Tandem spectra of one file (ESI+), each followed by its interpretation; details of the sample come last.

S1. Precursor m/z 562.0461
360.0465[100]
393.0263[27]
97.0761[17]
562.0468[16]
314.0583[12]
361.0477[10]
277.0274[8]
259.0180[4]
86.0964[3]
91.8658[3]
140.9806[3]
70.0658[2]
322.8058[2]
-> Small ions: 97.0761 C5H9N2+. Candidate ion formulas, none certain: C15H22N3O16P2+ (score 0.17, explains 84%). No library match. Observed at 4.2 min.

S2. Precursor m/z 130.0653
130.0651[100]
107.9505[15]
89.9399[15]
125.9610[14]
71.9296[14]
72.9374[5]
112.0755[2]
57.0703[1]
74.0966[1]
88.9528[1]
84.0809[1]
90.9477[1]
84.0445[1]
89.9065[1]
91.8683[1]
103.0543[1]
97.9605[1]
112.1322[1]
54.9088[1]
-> Best ion formula, uncertain: C9H8N+. Observed at 4.6 min.

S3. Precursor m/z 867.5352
70.0654[100] "C4H8N+"
197.1283[96] "C10H17N2O2+"
473.2758[67]
169.1335[63] "C9H17N2O+"
296.1968[60] "C15H26N3O3+"
120.0806[28] "C8H10N+"
217.1339[23] "C13H17N2O+"
126.0547[17] "C6H8NO2+"
245.1290[16] "C14H17N2O2+"
279.1711[15] "C15H23N2O3+"
98.0602[14] "C5H8NO+"
395.2651[13]
376.2219[10] "C18H28N6O3+•"
72.0811[10] "C4H10N+"
195.1125[7] "C10H15N2O2+"
171.1488[7] "C9H19N2O+"
474.2765[7]
91.8661[6]
294.1784[6]
297.1997[6]
360.1906[6]
170.1381[5]
325.1306[5]
165.0477[4]
116.0702[4] "C5H10NO2+"
116.0264[4]
-> C45H71N8O9+; most likely C45H70N8O9 as [M+H]+. No structure assigned. Class: Polypeptides. Confidence 0.86. Observed at 4.1 min.

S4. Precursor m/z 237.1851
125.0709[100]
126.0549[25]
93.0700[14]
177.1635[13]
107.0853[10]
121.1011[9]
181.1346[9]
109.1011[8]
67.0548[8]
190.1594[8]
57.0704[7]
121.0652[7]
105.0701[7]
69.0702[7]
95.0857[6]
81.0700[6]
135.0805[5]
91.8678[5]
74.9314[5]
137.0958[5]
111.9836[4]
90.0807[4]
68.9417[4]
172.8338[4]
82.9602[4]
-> Ion formula C15H25O2+; adduct and structure open. Some main peaks are unassigned, so the spectrum may be mixed. Observed at 5.8 min.

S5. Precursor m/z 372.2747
268.2635[100] "C17H34NO+ (C3H4O4 lost)"
269.2670[26]
76.0396[21] "C2H6NO2+"
261.2211[18] "C18H29O+ (C2H9NO4 lost)"
121.1012[18] "C9H13+"
57.0704[16] "C4H9+"
149.0963[16] "C10H13O+"
71.0857[16] "C5H11+"
155.1431[16] "C10H19O+"
109.1012[15] "C8H13+"
95.0855[14] "C7H11+"
81.0700[14] "C6H9+"
279.2333[13]
93.0702[10] "C7H9+"
107.0858[10] "C8H11+"
243.2107[9] "C18H27+ (C2H11NO5 lost)"
67.0547[8] "C5H7+"
348.0111[8]
129.9900[7]
-> Best ion formula, uncertain: C20H38NO5+. Confidence 0.79. Observed at 5.6 min.

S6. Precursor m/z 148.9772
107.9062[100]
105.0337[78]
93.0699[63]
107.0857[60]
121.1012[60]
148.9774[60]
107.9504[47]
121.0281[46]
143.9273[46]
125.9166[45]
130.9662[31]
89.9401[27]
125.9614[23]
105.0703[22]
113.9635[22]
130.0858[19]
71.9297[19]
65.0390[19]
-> Neutral losses: H2O to 130.9662. No formula scored well. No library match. Observed at 5.1 min.

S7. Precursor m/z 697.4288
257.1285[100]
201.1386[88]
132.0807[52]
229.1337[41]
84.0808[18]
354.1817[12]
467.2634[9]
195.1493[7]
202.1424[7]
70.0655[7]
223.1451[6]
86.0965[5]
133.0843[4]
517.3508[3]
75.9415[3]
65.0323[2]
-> Small ions: 132.0807 C9H10N+, 84.0808 C5H10N+, 70.0655 C4H8N+. Often a marker: 84.0808 (lysine or pipecolate immonium); isomers are possible. No formula scored well. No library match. Observed at 4.1 min.

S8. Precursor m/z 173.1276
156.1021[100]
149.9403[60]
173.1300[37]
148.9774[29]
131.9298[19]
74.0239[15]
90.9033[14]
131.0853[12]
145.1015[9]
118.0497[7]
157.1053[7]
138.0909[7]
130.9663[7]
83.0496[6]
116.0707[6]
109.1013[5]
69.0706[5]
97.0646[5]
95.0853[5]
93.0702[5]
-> Neutral losses: NH3 to 156.1021. Small ions: 156.1021 C8H14NO2+, 116.0707 C5H10NO2+, 97.0646 C6H9O+, 83.0496 C5H7O+, 74.0239 C2H4NO2+. No formula scored well. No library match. Observed at 5.4 min.

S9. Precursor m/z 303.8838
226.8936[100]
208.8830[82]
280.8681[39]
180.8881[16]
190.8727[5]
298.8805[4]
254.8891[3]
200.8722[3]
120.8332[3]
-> Reads as inorganic or metal-containing ion. Confidence 0.80. Observed at 4.1 min.

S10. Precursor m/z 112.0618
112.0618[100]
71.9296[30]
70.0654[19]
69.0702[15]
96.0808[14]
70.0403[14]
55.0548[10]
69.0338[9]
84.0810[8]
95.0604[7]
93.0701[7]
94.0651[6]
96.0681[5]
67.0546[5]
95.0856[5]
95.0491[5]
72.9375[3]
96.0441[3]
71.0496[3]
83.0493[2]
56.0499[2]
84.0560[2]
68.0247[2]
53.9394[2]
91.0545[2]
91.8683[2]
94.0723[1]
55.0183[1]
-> Best ion formula, uncertain: C3H6N5+. Observed at 5.4 min.

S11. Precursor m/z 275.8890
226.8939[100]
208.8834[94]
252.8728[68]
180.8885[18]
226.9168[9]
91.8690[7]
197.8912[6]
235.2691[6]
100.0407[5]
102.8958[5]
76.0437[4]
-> Reads as inorganic or metal-containing ion. Confidence 0.80. Observed at 4.1 min.

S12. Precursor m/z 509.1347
199.0535[100]
271.0569[40]
155.0638[21] "C7H11N2S+"
126.0370[20] "C6H8NS+"
309.0723[15] "C14H17N2O2S2+"
205.0978[12] "C11H13N2O2+"
275.0849[12]
245.0408[11] "C9H13N2O2S2+"
169.0797[11] "C8H13N2S+"
227.0676[11] "C10H15N2S2+"
121.0284[8] "C7H5O2+"
143.0639[8] "C6H11N2S+"
123.0915[8] "C7H11N2+"
160.0251[8] "C6H10NS2+"
213.0693[8]
201.0515[7] "C8H13N2S2+"
305.0453[7]
102.0375[7] "C4H8NS+"
113.0294[6]
114.0372[6] "C5H8NS+"
208.0426[6] "C10H10NO2S+"
229.0974[6]
146.0271[5] "C5H8NO2S+"
175.0866[5] "C10H11N2O+"
201.0693[5]
304.1110[5] "C15H18N3O2S+"
158.0091[5] "C6H8NS2+"
157.0798[5] "C7H13N2S+"
263.0858[5]
168.0720[4]
247.0573[4]
260.1392[4] "C14H18N3O2+"
100.0215[4] "C4H6NS+"
189.0519[4]
200.0559[3]
109.0764[3]
-> C22H29N4O4S3+; most likely C22H28N4O4S3 as [M+H]+. No structure assigned. Confidence 0.78. Observed at 4.2 min.

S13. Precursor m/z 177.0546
149.0233[100] "C8H5O3+ (C2H4 lost)"
159.1177[20]
135.1170[12]
121.1012[10]
95.0854[8]
146.9617[7]
93.0703[7] "C7H9+ (C3O3 lost)"
128.9517[7]
102.0548[7]
107.0852[7]
149.0963[6]
135.9787[5]
91.8674[5]
-> [M+H-H2O]+ of C10H10O4; best candidate, uncertain: Monoethyl phthalate, CCOC(=O)c1ccccc1C(=O)O. A better scan would help confirm this. Confidence 0.70. Observed at 5.0 min.
Candidates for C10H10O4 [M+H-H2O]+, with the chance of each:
- Monoethyl phthalate, CCOC(=O)c1ccccc1C(=O)O: 70%
- other: 30%

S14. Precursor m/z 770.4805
473.2758[100] "C25H37N4O5+"
70.0654[86] "C4H8N+"
120.0807[42] "C8H10N+"
217.1332[37] "C13H17N2O+"
72.0811[34] "C4H10N+"
171.1494[27] "C9H19N2O+"
245.1287[27] "C14H17N2O2+"
199.1440[23] "C10H19N2O2+"
376.2235[20]
197.1289[17] "C10H17N2O2+"
98.0600[13] "C5H8NO+"
474.2798[12]
279.1706[12] "C15H23N2O3+"
126.0548[11] "C6H8NO2+"
91.8671[10]
360.1938[9] "C20H22N7+"
195.1136[8] "C10H15N2O2+"
169.1338[8] "C9H17N2O+"
263.1403[7]
212.2706[5]
114.0395[5]
-> C40H64N7O8+; most likely C40H63N7O8 as [M+H]+. No structure assigned. Confidence 0.86. Observed at 4.0 min.
Candidates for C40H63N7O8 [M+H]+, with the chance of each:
- CC(C)CC(NC(=O)C(Cc1ccccc1)NC(=O)C1CCCN1C(=O)C1CCCN1C(=O)C(NC(=O)C(NC(=O)C(N)C(C)C)C(C)C)C(C)C)C(=O)O (in silico): 13%
- CCC(C)C(NC(=O)C(Cc1ccccc1)NC(=O)C1CCCN1C(=O)C1CCCN1C(=O)C(NC(=O)C(NC(=O)C(N)C(C)C)C(C)C)C(C)C)C(=O)O (in silico): 3%
- other: 84%

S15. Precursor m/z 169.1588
95.0856[100] "C7H11+ (C4H10O lost)"
81.0701[50] "C6H9+ (C5H12O lost)"
109.0649[48]
67.0546[26] "C5H7+ (C6H14O lost)"
109.1013[20] "C8H13+ (C3H8O lost)"
123.0806[18]
111.0440[17]
69.0703[15] "C5H9+ (C6H12O lost)"
83.0857[13] "C6H11+ (C5H10O lost)"
55.0547[8] "C4H7+ (C7H14O lost)"
79.0544[7] "C6H7+ (C5H14O lost)"
85.0649[7] "C5H9O+ (C6H12 lost)"
99.0803[5] "C6H11O+ (C5H10 lost)"
127.0754[4]
124.1120[4]
152.1076[4]
96.0889[3]
82.0734[3]
151.0865[3]
107.0852[3]
124.0835[3]
110.0683[3]
97.1006[3]
141.1575[3]
112.0762[2]
63.0777[2]
58.0655[2]
-> C11H21O+; most likely C11H20O as [M+H]+. No structure assigned. Confidence 0.76. Observed at 5.9 min.
Candidates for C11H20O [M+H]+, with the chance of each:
- 10-undecen-2-one, C=CCCCCCCCC(C)=O: 5%
- other: 95%

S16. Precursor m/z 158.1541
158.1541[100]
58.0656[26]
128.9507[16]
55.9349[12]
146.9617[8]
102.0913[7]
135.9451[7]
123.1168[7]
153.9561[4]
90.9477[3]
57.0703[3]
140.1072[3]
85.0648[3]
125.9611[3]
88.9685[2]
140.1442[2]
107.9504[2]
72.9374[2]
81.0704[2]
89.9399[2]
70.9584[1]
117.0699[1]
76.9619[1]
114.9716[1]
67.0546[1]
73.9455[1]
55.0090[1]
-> C9H20NO+; most likely C9H19NO as [M+H]+. No structure assigned. Observed at 5.3 min.

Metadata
Species: Pseudomonas psychrophila
MS platform: Q Exactive
Preparation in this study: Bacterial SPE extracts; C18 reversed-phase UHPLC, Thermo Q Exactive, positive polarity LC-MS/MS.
Method: C18 RP, positive, Q Exactive
Treatment: 3 mM iron added
Dose: 3 mM
Dataset: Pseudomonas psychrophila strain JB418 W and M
Tags: bacteria, cheese culture
MassIVE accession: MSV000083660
